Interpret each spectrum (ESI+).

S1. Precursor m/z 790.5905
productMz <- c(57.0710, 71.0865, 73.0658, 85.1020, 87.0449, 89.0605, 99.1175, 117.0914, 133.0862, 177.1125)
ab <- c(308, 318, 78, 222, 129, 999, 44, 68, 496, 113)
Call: C39H84NO14+; most likely C39H80O14 as [M+NH4]+. No structure assigned. Likely class: Organooxygen compounds. It comes off at 4646 s.
Candidates for C39H80O14 [M+NH4]+, with the chance of each: CCCCCCCCCCCCCOCCOCCOCCOCCOCCOCCOCCOCCOCCOCCOCCOCCOCCO (26%) | CC(C)CCCCCCCCCCOCCOCCOCCOCCOCCOCCOCCOCCOCCOCCOCCOCCOCCO (5%) | something else (69%)
Peak formulas, by exact mass: 57.0710 C4H9+ | 71.0865 C5H11+ | 73.0658 C4H9O+ | 85.1020 C6H13+ | 87.0449 C4H7O2+ | 89.0605 C4H9O2+ | 99.1175 C7H15+ | 117.0914 C6H13O2+ | 133.0862 C6H13O3+ | 177.1125 C8H17O4+

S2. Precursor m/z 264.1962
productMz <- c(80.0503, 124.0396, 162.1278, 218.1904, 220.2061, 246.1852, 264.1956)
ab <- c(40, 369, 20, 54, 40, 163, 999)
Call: Precursor loses H2O to 246.1852, CO2 to 220.2061, CH2O2 to 218.1904. Low-mass fragments fit 124.0396 C6H6NO2+, 80.0503 C5H6N+. No formula scored well. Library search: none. It comes off at 4502 s.

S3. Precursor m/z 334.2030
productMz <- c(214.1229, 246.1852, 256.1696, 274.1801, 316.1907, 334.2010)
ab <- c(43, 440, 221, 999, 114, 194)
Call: Best ion formula, uncertain: C19H28NO4+. It comes off at 4593 s.

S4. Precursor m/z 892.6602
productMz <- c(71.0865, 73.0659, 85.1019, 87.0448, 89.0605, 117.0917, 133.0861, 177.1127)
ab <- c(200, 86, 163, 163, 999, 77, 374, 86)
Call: Tentatively CCCCCCCCCCCCCCOCCOCCOCCOCCOCCOCCOCCOCCOCCOCCOCCOCCOCCOCCOCCO or a related isomer (C44H90O16, [M+NH4]+). It comes off at 4732 s.
Candidates for C44H90O16 [M+NH4]+, with the chance of each: CCCCCCCCCCCCCCOCCOCCOCCOCCOCCOCCOCCOCCOCCOCCOCCOCCOCCOCCOCCO (33%) | something else (67%)
Peak formulas, by exact mass: 71.0865 C5H11+ | 73.0659 C4H9O+ | 85.1019 C6H13+ | 87.0448 C4H7O2+ | 89.0605 C4H9O2+ | 117.0917 C6H13O2+ | 133.0861 C6H13O3+ | 177.1127 C8H17O4+

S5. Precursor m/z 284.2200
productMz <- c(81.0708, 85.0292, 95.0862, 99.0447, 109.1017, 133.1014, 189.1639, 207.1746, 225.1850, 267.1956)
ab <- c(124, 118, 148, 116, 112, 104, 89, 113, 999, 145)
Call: Low-mass fragments fit 81.0708 C6H9+. No formula scored well. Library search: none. It comes off at 4487 s.

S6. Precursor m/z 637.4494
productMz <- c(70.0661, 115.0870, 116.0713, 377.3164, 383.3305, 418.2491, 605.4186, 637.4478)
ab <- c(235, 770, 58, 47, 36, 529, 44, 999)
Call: Low-mass fragments fit 116.0713 C5H10NO2+, 115.0870 C5H11N2O+, 70.0661 C4H8N+. No formula scored well. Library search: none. It comes off at 4733 s.

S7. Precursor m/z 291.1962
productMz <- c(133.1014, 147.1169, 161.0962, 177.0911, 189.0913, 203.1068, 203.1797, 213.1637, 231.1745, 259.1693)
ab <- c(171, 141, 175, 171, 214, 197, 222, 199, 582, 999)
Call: Precursor loses CH4O to 259.1693, C2H4O2 to 231.1745. No formula scored well. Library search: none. It comes off at 4558 s.

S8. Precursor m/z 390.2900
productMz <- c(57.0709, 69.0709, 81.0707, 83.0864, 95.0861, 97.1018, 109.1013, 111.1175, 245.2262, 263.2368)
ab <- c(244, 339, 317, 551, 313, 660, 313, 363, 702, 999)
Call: Low-mass fragments fit 111.1175 C8H15+, 109.1013 C8H13+, 97.1018 C7H13+, 95.0861 C7H11+, 83.0864 C6H11+, 81.0707 C6H9+. No formula scored well. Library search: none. It comes off at 4614 s.

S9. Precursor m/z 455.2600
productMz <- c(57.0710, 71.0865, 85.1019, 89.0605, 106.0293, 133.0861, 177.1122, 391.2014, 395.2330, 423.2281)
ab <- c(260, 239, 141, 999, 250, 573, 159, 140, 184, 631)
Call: Low-mass fragments fit 89.0605 C4H9O2+, 85.1019 C6H13+, 71.0865 C5H11+. No formula scored well. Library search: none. It comes off at 4729 s.

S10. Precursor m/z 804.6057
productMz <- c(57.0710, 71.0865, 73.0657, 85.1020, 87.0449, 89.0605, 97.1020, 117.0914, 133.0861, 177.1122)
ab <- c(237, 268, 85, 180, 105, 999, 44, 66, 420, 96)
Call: Tentatively CCCCCCCCCCCCCCOCCOCCOCCOCCOCCOCCOCCOCCOCCOCCOCCOCCOCCO or a related isomer (C40H82O14, [M+NH4]+). It comes off at 4737 s.
Candidates for C40H82O14 [M+NH4]+, with the chance of each: CCCCCCCCCCCCCCOCCOCCOCCOCCOCCOCCOCCOCCOCCOCCOCCOCCOCCO (52%) | something else (48%)
Peak formulas, by exact mass: 57.0710 C4H9+ | 71.0865 C5H11+ | 73.0657 C4H9O+ | 85.1020 C6H13+ | 87.0449 C4H7O2+ | 89.0605 C4H9O2+ | 97.1020 C7H13+ | 117.0914 C6H13O2+ | 133.0861 C6H13O3+ | 177.1122 C8H17O4+

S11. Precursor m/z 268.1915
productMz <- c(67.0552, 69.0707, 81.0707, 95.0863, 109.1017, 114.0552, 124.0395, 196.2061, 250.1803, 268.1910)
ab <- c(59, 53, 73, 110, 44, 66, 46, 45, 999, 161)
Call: Ion formula C15H26NO3+; adduct and structure open. It comes off at 4562 s.

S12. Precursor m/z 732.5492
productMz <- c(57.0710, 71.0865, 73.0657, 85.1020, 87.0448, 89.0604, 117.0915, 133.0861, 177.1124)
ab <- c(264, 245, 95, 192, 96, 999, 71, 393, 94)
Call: Tentatively CCCCCCCCCCCCOCCOCCOCCOCCOCCOCCOCCOCCOCCOCCOCCOCCO or a related isomer (C36H74O13, [M+NH4]+). It comes off at 4632 s.
Candidates for C36H74O13 [M+NH4]+, with the chance of each: CCCCCCCCCCCCOCCOCCOCCOCCOCCOCCOCCOCCOCCOCCOCCOCCO (56%) | something else (44%)
Peak formulas, by exact mass: 57.0710 C4H9+ | 71.0865 C5H11+ | 73.0657 C4H9O+ | 85.1020 C6H13+ | 87.0448 C4H7O2+ | 89.0604 C4H9O2+ | 117.0915 C6H13O2+ | 133.0861 C6H13O3+ | 177.1124 C8H17O4+

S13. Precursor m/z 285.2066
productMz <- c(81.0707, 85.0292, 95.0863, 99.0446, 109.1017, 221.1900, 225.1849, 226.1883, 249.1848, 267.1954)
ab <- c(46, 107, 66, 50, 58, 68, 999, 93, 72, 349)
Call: Best ion formula, uncertain: C16H29O4+. This ion alone may not settle the call. It comes off at 4492 s.

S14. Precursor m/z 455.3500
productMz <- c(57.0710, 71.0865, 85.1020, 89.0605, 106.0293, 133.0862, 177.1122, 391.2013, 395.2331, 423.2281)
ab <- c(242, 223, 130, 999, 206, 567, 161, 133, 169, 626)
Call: Low-mass fragments fit 89.0605 C4H9O2+, 85.1020 C6H13+, 71.0865 C5H11+. No formula scored well. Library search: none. It comes off at 4729 s.

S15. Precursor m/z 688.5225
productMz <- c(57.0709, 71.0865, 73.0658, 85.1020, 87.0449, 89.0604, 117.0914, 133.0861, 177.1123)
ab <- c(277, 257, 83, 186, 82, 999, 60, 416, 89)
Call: Tentatively CCCCCCCCCCCCOCCOCCOCCOCCOCCOCCOCCOCCOCCOCCOCCO or a related isomer (C34H70O12, [M+NH4]+). It comes off at 4634 s.
Candidates for C34H70O12 [M+NH4]+, with the chance of each: CCCCCCCCCCCCOCCOCCOCCOCCOCCOCCOCCOCCOCCOCCOCCO (57%) | something else (43%)
Peak formulas, by exact mass: 57.0709 C4H9+ | 71.0865 C5H11+ | 73.0658 C4H9O+ | 85.1020 C6H13+ | 87.0449 C4H7O2+ | 89.0604 C4H9O2+ | 117.0914 C6H13O2+ | 133.0861 C6H13O3+ | 177.1123 C8H17O4+

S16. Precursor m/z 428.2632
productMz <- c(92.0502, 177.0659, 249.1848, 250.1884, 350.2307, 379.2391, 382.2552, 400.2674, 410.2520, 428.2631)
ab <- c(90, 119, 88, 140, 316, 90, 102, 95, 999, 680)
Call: Precursor loses H2O to 410.2520. Low-mass fragments fit 92.0502 C6H6N+. No formula scored well. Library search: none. It comes off at 4615 s.

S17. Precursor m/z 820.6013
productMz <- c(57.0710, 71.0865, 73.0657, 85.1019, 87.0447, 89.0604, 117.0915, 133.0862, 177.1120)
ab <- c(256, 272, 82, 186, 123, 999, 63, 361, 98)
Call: C40H86NO15+; most likely C40H82O15 as [M+NH4]+. No structure assigned. It comes off at 4631 s.
Candidates for C40H82O15 [M+NH4]+, with the chance of each: CCCCCCCCCCCCOCCOCCOCCOCCOCCOCCOCCOCCOCCOCCOCCOCCOCCOCCO (42%) | something else (58%)
Peak formulas, by exact mass: 57.0710 C4H9+ | 71.0865 C5H11+ | 73.0657 C4H9O+ | 85.1019 C6H13+ | 87.0447 C4H7O2+ | 89.0604 C4H9O2+ | 117.0915 C6H13O2+ | 133.0862 C6H13O3+

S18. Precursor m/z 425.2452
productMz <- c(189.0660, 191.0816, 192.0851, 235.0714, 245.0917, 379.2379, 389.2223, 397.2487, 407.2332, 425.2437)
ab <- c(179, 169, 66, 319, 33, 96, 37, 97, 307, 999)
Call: Ion formula C25H33N2O4+; adduct and structure open. This scan alone may not settle the call. It comes off at 4569 s.

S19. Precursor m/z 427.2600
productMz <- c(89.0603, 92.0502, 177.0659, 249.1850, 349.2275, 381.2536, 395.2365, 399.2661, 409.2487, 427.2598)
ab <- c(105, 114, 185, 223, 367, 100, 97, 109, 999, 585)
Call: Best ion formula, uncertain: C25H35N2O4+. This scan alone may not settle the call. It comes off at 4637 s.

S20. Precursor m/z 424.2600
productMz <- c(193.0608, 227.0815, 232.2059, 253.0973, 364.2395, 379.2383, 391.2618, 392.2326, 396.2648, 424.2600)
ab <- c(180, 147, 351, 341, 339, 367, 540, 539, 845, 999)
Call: Precursor loses CO to 396.2648, CH3NO to 379.2383, C2H4O2 to 364.2395. No formula scored well. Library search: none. It comes off at 4717 s.

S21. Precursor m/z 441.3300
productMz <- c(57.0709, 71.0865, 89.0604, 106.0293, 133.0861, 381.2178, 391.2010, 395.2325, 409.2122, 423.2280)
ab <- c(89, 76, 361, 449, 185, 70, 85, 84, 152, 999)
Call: Low-mass fragments fit 89.0604 C4H9O2+, 71.0865 C5H11+. No formula scored well. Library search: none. It comes off at 4629 s.

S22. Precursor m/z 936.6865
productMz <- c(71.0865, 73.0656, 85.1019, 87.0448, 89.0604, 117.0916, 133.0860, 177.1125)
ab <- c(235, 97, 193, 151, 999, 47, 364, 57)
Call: Tentatively CCCCCCCCCCCCCCOCCOCCOCCOCCOCCOCCOCCOCCOCCOCCOCCOCCOCCOCCOCCOCCO or a related isomer (C46H94O17, [M+NH4]+). It comes off at 4727 s.
Candidates for C46H94O17 [M+NH4]+, with the chance of each: CCCCCCCCCCCCCCOCCOCCOCCOCCOCCOCCOCCOCCOCCOCCOCCOCCOCCOCCOCCOCCO (41%) | something else (59%)
Peak formulas, by exact mass: 71.0865 C5H11+ | 73.0656 C4H9O+ | 85.1019 C6H13+ | 87.0448 C4H7O2+ | 89.0604 C4H9O2+ | 117.0916 C6H13O2+ | 133.0860 C6H13O3+ | 177.1125 C8H17O4+

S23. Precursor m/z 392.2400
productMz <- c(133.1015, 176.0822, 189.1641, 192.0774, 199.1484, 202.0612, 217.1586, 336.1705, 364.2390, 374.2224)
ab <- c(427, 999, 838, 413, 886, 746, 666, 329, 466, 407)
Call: Low-mass fragments fit 133.1015 C10H13+. No formula scored well. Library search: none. It comes off at 4525 s.

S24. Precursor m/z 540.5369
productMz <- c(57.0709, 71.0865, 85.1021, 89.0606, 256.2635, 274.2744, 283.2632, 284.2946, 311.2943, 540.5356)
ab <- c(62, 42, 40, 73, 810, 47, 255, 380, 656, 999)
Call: Best ion formula, uncertain: C34H70NO3+. The call may need more than this one scan. It comes off at 4735 s.

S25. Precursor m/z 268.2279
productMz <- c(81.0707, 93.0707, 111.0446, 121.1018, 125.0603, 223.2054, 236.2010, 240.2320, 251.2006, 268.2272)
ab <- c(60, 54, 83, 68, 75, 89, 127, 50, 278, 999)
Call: Ion formula C16H30NO2+; adduct and structure open. It comes off at 4600 s.
Peak formulas, by exact mass: 81.0707 C6H9+ loss of C10H21NO2 | 93.0707 C7H9+ loss of C9H21NO2 | 111.0446 C6H7O2+ loss of C10H23N | 121.1018 C9H13+ loss of C7H17NO2 | 125.0603 C7H9O2+ loss of C9H21N | 268.2272 precursor

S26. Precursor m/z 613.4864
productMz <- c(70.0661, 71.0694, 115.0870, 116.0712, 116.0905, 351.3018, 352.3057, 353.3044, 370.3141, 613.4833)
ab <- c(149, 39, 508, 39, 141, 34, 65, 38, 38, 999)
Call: Low-mass fragments fit 116.0712 C5H10NO2+, 115.0870 C5H11N2O+, 70.0661 C4H8N+. No formula scored well. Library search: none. It comes off at 4718 s.

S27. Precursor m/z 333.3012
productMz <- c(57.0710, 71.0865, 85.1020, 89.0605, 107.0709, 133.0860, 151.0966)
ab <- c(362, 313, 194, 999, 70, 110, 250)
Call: Tentatively 2-[2-(2-tridecoxyethoxy)ethoxy]ethanol, CCCCCCCCCCCCCOCCOCCOCCO or a related isomer (C19H40O4, [M+H]+). It comes off at 4695 s.
Candidates for C19H40O4 [M+H]+, with the chance of each: 2-[2-(2-tridecoxyethoxy)ethoxy]ethanol, CCCCCCCCCCCCCOCCOCCOCCO (65%) | 2-[2-[2-(11-methyldodecoxy)ethoxy]ethoxy]ethanol, CC(C)CCCCCCCCCCOCCOCCOCCO (4%) | something else (31%)
Peak formulas, by exact mass: 57.0710 C4H9+ | 71.0865 C5H11+ | 85.1020 C6H13+ | 107.0709 C4H11O3+ | 151.0966 C6H15O4+ loss of C13H26

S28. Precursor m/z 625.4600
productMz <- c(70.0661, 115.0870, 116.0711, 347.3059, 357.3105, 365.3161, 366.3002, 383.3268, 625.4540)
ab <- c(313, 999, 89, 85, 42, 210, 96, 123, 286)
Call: Low-mass fragments fit 116.0711 C5H10NO2+, 115.0870 C5H11N2O+, 70.0661 C4H8N+. No formula scored well. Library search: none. It comes off at 4725 s.

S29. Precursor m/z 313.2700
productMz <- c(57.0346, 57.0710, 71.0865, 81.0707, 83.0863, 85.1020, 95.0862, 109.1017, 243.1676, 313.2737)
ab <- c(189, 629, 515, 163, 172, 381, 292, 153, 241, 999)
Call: Low-mass fragments fit 109.1017 C8H13+, 95.0862 C7H11+, 85.1020 C6H13+, 83.0863 C6H11+, 81.0707 C6H9+, 71.0865 C5H11+. No formula scored well. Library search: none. It comes off at 4742 s.

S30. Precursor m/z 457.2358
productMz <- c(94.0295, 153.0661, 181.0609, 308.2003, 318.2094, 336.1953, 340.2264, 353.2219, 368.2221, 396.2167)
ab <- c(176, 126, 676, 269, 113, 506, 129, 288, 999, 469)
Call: Low-mass fragments fit 94.0295 C5H4NO+. No formula scored well. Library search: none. It comes off at 4552 s.

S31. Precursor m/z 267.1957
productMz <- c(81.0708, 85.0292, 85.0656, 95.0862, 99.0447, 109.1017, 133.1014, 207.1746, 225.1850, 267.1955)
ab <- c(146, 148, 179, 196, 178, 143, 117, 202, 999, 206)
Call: Best ion formula, uncertain: C16H27O3+. It comes off at 4485 s.
Peak formulas, by exact mass: 81.0708 C6H9+ loss of C10H18O3 | 85.0292 C4H5O2+ loss of C12H22O | 85.0656 C5H9O+ loss of C11H18O2 | 95.0862 C7H11+ loss of C9H16O3 | 99.0447 C5H7O2+ loss of C11H20O | 109.1017 C8H13+ loss of C8H14O3 | 133.1014 C10H13+ loss of C6H14O3 | 207.1746 C14H23O+ loss of C2H4O2 | 267.1955 precursor

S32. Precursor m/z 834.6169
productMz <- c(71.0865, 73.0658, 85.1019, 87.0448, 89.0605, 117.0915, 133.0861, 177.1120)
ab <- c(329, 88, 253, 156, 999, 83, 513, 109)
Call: C41H88NO15+; most likely C41H84O15 as [M+NH4]+. No structure assigned. It comes off at 4647 s.
Candidates for C41H84O15 [M+NH4]+, with the chance of each: CCCCCCCCCCCCCOCCOCCOCCOCCOCCOCCOCCOCCOCCOCCOCCOCCOCCOCCO (28%) | CC(C)CCCCCCCCCCOCCOCCOCCOCCOCCOCCOCCOCCOCCOCCOCCOCCOCCOCCO (6%) | something else (66%)
Peak formulas, by exact mass: 71.0865 C5H11+ | 73.0658 C4H9O+ | 85.1019 C6H13+ | 87.0448 C4H7O2+ | 89.0605 C4H9O2+ | 117.0915 C6H13O2+ | 133.0861 C6H13O3+

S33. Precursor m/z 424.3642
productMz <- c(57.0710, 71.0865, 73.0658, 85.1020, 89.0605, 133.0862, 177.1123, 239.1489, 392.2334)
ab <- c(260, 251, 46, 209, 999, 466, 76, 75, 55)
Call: Tentatively Laureth-5, CCCCCCCCCCCCOCCOCCOCCOCCOCCO or a related isomer (C22H46O6, [M+NH4]+). Likely class: Organooxygen compounds. It comes off at 4649 s.
Candidates for C22H46O6 [M+NH4]+, with the chance of each: Laureth-5, CCCCCCCCCCCCOCCOCCOCCOCCOCCO (69%) | CCCCCC(C)CCCCCOCCOCCOCCOCCOCCO (7%) | CCCCCCCCC(C)CCOCCOCCOCCOCCOCCO (6%) | CCCCCCC(C)CCCCOCCOCCOCCOCCOCCO (3%) | something else (15%)
Peak formulas, by exact mass: 57.0710 C4H9+ | 71.0865 C5H11+ | 73.0658 C4H9O+ | 85.1020 C6H13+

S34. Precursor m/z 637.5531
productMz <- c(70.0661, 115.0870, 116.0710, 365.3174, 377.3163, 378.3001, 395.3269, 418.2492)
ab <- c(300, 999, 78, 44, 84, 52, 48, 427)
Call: C38H73N2O5+; most likely C38H72N2O5 as [M+H]+. No structure assigned. It comes off at 4727 s.
Candidates for C38H72N2O5 [M+H]+, with the chance of each: CCCCCCCCC=CC(CCCCCCC(=O)NC(CCCN)C(=O)O)OC(=O)CCCCCCCCCCCCCC (17%) | CCCCCCC=CCCCCCCCC(=O)OC(CCCCCCCC)CCCCCCCC(=O)NC(CCCN)C(=O)O (6%) | something else (77%)
Peak formulas, by exact mass: 70.0661 C4H8N+ | 115.0870 C5H11N2O+ | 116.0710 C5H10NO2+ | 365.3174 C22H41N2O2+

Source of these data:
Organism: Streptomyces coelicolor
MS platform: Diones UltiMate 3000
Preparation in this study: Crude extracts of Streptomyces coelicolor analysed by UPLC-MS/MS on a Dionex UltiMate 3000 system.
Data set: Streptomyces data August 2019
